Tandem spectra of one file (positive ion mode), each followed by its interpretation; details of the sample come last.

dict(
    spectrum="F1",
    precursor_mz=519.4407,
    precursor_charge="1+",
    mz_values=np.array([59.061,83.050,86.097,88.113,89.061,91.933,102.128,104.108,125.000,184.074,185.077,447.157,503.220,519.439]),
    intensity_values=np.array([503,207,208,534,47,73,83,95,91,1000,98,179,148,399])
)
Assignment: Low-mass fragments fit 104.108 C5H14NO+, 102.128 C6H16N+, 88.113 C5H14N+, 86.097 C5H12N+, 59.061 C2H7N2+. Observed at 2.7 min.

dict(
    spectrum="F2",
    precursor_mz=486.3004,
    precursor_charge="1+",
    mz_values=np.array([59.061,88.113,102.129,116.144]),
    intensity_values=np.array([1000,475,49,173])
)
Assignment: Low-mass fragments fit 116.144 C7H18N+, 88.113 C5H14N+, 59.061 C2H7N2+. Candidate ion formulas, none certain: C24H44N3O5S+, score 0.17. Observed at 2.6 min.

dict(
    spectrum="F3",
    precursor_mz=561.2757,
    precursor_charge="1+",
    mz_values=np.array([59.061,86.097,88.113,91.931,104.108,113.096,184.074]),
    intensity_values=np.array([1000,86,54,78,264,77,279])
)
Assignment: Candidate ion formulas, none certain: C36H37N2O4+, score 0.63. The first would be C36H36N2O4 as [M+H]+. Under C36H37N2O4+: peaks explained: 113.096 C7H13O+, 104.108 C5H14NO+, 88.113 C5H14N+, 86.097 C5H12N+, 59.061 C2H7N2+. Observed at 2.7 min.

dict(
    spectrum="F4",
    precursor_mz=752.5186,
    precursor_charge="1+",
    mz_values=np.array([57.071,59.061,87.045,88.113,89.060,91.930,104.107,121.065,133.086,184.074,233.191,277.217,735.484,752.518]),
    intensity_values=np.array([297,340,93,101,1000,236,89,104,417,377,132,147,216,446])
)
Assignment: Low-mass fragments fit 104.107 C5H14NO+, 89.060 C4H9O2+, 88.113 C5H14N+, 87.045 C4H7O2+, 59.061 C2H7N2+, 57.071 C4H9+. Commonly read as 89.060 (polyethylene glycol unit), though other structures fit. Observed at 2.7 min.

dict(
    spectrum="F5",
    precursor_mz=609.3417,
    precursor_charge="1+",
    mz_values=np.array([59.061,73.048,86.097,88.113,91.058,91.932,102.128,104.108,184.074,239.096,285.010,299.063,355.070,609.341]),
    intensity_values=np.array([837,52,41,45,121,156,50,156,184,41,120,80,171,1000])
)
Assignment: Ion formula probably C34H50NaO8+. This ion alone may not settle the call. Some main peaks are unassigned, so the spectrum may be mixed. Observed at 2.8 min.

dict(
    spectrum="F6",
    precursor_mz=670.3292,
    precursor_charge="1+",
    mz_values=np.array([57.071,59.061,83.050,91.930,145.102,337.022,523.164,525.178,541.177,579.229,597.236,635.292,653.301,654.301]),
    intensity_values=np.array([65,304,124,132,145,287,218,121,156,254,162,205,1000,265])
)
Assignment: Losses from the precursor: H2O + NH3 to 635.292. Low-mass fragments fit 145.102 C11H13+, 59.061 C2H7N2+, 57.071 C4H9+. Candidate ion formulas, none certain: C34H45FN5O8+, score 0.09. Observed at 2.8 min.

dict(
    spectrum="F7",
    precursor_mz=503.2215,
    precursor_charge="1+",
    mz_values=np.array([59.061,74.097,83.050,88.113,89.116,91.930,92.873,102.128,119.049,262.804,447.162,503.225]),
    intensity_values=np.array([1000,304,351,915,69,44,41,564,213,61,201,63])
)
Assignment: Losses from the precursor: C4H8 to 447.162. Low-mass fragments fit 102.128 C6H16N+, 88.113 C5H14N+, 74.097 C4H12N+, 59.061 C2H7N2+. Candidate ion formulas, none certain: C26H35N2O6S+, score 0.09. Observed at 2.7 min.

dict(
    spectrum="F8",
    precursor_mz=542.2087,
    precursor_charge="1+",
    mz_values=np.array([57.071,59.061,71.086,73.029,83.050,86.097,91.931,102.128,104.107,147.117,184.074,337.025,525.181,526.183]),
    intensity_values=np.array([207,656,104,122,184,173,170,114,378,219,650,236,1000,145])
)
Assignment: Low-mass fragments fit 104.107 C5H14NO+, 102.128 C6H16N+, 86.097 C5H12N+, 73.029 C3H5O2+, 71.086 C5H11+, 59.061 C2H7N2+, 57.071 C4H9+. Commonly read as 104.107 (choline), though other structures fit. Candidate ion formulas, none certain: C34H28N3O4+, score 0.18. Observed at 2.8 min.

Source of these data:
Sample origin: Homo sapiens
Instrument: Q-Exactive
Study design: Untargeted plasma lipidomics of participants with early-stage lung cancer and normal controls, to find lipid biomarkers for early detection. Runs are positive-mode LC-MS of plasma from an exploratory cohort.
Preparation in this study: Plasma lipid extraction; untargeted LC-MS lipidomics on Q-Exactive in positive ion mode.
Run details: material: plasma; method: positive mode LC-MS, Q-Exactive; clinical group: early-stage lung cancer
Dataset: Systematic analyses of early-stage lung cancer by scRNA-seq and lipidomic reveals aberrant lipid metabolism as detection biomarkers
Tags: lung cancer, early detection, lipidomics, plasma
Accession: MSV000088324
